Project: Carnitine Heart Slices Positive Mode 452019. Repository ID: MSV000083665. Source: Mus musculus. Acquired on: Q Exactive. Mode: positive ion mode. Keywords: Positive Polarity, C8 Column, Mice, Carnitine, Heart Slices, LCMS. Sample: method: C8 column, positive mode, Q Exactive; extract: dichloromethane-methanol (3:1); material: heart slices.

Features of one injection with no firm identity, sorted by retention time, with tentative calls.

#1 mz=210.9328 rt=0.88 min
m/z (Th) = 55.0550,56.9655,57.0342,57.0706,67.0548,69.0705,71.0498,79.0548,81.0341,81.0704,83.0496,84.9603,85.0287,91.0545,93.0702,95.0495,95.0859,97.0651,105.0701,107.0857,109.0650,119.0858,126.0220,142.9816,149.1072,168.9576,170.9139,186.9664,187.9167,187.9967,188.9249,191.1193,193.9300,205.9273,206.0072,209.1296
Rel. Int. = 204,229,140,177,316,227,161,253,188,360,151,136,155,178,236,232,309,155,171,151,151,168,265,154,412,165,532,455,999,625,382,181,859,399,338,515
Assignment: No confident match or formula.

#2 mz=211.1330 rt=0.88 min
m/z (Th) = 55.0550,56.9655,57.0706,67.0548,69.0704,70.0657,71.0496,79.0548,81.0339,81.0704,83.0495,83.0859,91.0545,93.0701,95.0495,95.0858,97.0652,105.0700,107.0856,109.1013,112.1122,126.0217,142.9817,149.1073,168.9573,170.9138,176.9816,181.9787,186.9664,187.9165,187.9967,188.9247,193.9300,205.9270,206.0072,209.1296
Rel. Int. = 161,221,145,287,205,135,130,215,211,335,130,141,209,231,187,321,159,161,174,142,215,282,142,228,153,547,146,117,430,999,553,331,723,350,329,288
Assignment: Small ions: 149.1073 C9H13N2+, 109.1013 C8H13+, 107.0856 C8H11+, 105.0700 C8H9+, 97.0652 C6H9O+, 95.0858 C7H11+, 95.0495 C6H7O+, 93.0701 C7H9+, 91.0545 C7H7+, 83.0859 C6H11+, 83.0495 C5H7O+, 81.0704 C6H9+, 81.0339 C5H5O+, 79.0548 C6H7+, 71.0496 C4H7O+, 69.0704 C5H9+, 67.0548 C5H7+, 57.0706 C4H9+, 55.0550 C4H7+.

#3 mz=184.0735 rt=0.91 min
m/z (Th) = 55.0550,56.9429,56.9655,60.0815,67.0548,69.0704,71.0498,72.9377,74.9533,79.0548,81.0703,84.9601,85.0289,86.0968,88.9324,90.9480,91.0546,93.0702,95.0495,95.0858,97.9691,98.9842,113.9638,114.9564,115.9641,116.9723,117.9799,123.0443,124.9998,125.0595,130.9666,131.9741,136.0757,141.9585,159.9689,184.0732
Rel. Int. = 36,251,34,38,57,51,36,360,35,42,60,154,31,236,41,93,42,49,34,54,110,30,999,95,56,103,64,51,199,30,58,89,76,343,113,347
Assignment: Best ion formula, uncertain: C5H15NO4P+. A better scan would help confirm this. Much of the strong signal is not assigned to this ion.

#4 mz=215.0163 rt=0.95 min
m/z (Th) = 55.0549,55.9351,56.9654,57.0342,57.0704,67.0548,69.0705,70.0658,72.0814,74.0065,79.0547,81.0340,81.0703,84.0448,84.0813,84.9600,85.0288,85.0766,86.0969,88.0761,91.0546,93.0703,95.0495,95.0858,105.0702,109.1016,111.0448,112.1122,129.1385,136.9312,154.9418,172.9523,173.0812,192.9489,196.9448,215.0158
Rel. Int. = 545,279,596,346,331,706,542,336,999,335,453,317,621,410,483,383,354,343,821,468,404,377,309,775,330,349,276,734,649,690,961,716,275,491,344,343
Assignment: Small ions: 85.0288 C4H5O2+, 57.0342 C3H5O+.

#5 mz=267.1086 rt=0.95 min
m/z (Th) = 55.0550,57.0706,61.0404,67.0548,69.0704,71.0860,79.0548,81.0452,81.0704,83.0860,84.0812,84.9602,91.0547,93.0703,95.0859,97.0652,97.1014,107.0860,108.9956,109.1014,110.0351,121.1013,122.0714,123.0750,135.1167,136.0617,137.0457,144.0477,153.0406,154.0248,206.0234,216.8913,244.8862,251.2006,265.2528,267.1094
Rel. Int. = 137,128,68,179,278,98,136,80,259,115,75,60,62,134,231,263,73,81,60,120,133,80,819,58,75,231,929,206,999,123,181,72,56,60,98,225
label = C4H7+,C4H9+,-,C5H7+,C5H9+,C5H11+,C6H7+,C4H5N2+,C6H9+,C6H11+,C5H10N+,-,C7H7+,C7H9+,C7H11+,C6H9O+,C7H13+,C8H11+,-,C8H13+,C4H4N3O+,C9H13+,C6H8N3+,-,-,C4H10NO4+,C5H5N4O+,-,C5H5N4O2+,C5H4N3O3+,-,-,-,-,-,C11H15N4O4+ (precursor)
Assignment: C11H15N4O4+; most likely C11H14N4O4 as [M+H]+. No structure assigned. (p = 0.74)

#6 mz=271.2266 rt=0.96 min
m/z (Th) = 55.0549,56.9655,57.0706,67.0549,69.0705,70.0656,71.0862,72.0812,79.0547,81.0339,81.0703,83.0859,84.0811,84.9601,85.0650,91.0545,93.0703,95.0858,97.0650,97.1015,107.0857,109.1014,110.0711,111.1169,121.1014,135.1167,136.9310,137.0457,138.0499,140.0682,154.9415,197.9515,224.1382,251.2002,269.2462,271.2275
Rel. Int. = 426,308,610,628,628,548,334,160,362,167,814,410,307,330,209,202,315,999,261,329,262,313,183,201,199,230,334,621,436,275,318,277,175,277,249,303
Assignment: Small ions: 111.1169 C8H15+, 109.1014 C8H13+, 97.1015 C7H13+, 97.0650 C6H9O+, 95.0858 C7H11+, 85.0650 C5H9O+, 83.0859 C6H11+, 81.0703 C6H9+, 71.0862 C5H11+, 70.0656 C4H8N+, 69.0705 C5H9+, 67.0549 C5H7+, 57.0706 C4H9+, 55.0549 C4H7+.

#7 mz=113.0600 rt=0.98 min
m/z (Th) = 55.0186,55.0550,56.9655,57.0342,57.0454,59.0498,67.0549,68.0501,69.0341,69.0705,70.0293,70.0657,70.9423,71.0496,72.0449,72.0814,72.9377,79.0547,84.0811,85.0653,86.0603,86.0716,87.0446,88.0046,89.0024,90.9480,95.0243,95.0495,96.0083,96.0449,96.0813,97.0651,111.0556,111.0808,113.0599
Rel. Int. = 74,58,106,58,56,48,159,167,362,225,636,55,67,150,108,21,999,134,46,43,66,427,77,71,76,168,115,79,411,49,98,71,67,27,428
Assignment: Ion formula C6H9O2+; adduct and structure open. Possibly formed in the source.

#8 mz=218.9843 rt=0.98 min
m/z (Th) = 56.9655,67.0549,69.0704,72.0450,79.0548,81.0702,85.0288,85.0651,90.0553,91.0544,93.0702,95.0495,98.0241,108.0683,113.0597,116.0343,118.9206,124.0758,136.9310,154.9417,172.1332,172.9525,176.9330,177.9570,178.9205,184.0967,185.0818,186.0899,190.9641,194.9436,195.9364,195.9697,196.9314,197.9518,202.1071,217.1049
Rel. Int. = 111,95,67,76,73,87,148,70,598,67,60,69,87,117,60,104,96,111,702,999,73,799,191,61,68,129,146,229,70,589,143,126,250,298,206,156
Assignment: Likely inorganic or metal-containing ion. (p = 0.80)

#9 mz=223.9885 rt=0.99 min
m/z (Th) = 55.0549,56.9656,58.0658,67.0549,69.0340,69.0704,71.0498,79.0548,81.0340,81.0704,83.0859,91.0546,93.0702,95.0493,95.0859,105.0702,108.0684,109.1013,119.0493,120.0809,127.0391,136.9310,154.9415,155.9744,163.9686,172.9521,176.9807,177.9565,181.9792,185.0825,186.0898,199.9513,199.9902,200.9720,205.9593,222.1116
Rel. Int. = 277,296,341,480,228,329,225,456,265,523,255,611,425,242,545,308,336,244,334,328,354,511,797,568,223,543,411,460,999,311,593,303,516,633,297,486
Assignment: Likely inorganic or metal-containing ion. A better scan would help confirm this. (p = 0.78)

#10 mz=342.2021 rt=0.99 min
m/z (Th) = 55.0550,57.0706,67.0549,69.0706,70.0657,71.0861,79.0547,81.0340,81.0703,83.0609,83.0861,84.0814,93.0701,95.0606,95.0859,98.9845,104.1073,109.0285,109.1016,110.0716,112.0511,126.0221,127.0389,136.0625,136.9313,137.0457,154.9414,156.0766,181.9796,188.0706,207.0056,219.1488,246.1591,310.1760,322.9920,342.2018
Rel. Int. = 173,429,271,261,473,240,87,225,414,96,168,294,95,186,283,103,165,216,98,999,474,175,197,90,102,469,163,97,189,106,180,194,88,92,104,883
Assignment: Candidate ion formulas, none certain: C16H28N3O5+ 0.43. Small ions: 156.0766 C6H10N3O2+, 112.0511 C4H6N3O+, 110.0716 C5H8N3+, 109.1016 C8H13+, 109.0285 C6H5O2+, 104.1073 C5H14NO+, 95.0859 C7H11+, 95.0606 C5H7N2+, 93.0701 C7H9+, 84.0814 C5H10N+, 83.0861 C6H11+, 83.0609 C4H7N2+, 81.0703 C6H9+, 81.0340 C5H5O+, 79.0547 C6H7+, 71.0861 C5H11+, 70.0657 C4H8N+, 69.0706 C5H9+, 67.0549 C5H7+, 57.0706 C4H9+, 55.0550 C4H7+.

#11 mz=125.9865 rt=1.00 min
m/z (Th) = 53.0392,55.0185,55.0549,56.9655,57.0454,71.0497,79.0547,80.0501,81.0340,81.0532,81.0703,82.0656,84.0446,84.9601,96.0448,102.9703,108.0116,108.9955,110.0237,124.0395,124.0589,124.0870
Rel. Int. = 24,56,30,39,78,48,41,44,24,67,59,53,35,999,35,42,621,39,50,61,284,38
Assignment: No confident match or formula.

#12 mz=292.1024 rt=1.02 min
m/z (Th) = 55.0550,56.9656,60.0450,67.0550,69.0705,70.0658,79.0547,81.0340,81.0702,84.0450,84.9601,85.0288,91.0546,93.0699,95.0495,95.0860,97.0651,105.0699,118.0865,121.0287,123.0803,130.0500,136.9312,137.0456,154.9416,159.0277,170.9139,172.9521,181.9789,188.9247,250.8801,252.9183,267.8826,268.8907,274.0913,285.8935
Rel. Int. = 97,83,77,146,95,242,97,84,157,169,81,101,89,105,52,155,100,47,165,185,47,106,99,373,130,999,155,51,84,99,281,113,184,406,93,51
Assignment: Ion formula C11H18NO8+; adduct and structure open. A better scan would help confirm this.

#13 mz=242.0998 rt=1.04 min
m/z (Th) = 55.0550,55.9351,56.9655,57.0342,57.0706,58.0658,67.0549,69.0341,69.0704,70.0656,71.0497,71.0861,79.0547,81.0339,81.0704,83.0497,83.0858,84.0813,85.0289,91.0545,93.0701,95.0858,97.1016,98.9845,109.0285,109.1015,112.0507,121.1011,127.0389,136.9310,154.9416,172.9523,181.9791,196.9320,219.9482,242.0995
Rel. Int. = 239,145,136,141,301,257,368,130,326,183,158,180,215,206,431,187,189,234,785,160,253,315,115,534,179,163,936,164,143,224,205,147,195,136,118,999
label = C4H7+,-,-,C3H5O+,C4H9+,C3H8N+,C5H7+,C4H5O+,C5H9+,C4H8N+,C4H7O+,C5H11+,C6H7+,C5H5O+,C6H9+,C5H7O+,C6H11+,C5H10N+,C4H5O2+,C7H7+,C7H9+,C7H11+,C7H13+,-,C6H5O2+,C8H13+,-,C9H13+,C6H7O3+,-,-,-,-,-,-,C9H17NNaO5+ (precursor)
Assignment: [M+Na]+ of C9H17NO5, probably pantothenic acid, CC(C)(CO)C(O)C(=O)NCCC(=O)O. This ion alone may not settle the call. (p = 0.73)

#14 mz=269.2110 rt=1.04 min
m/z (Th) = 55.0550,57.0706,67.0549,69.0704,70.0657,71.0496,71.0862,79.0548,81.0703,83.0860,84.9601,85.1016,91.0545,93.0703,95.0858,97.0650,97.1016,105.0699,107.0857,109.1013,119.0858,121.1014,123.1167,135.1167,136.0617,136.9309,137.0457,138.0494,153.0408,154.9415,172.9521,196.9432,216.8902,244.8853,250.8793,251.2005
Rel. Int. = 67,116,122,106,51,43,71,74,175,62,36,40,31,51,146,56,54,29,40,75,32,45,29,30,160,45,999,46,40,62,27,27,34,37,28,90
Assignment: Ion formula C16H29O3+; adduct and structure open. Much of the strong signal is not assigned to this ion.

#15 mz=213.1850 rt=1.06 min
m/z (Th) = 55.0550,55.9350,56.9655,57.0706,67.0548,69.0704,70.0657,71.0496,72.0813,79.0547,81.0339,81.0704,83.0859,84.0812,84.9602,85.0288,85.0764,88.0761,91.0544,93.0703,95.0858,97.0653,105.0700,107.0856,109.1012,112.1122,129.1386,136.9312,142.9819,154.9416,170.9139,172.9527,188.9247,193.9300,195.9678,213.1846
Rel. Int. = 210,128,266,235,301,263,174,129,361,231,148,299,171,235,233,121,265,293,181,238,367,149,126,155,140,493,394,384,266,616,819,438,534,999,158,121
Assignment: Small ions: 109.1012 C8H13+, 97.0653 C6H9O+, 95.0858 C7H11+, 85.0288 C4H5O2+, 83.0859 C6H11+, 81.0704 C6H9+, 71.0496 C4H7O+, 69.0704 C5H9+, 67.0548 C5H7+, 57.0706 C4H9+, 55.0550 C4H7+.

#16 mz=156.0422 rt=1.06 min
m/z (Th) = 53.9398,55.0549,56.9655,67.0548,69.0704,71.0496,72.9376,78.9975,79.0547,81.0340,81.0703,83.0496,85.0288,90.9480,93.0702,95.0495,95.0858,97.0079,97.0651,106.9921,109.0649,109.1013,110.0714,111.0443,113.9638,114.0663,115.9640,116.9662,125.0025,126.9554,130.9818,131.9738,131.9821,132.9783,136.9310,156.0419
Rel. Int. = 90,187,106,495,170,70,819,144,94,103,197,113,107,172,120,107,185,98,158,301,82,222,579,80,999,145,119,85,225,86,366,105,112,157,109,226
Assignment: Small ions: 111.0443 C6H7O2+, 95.0495 C6H7O+, 85.0288 C4H5O2+, 83.0496 C5H7O+, 81.0340 C5H5O+, 79.0547 C6H7+.
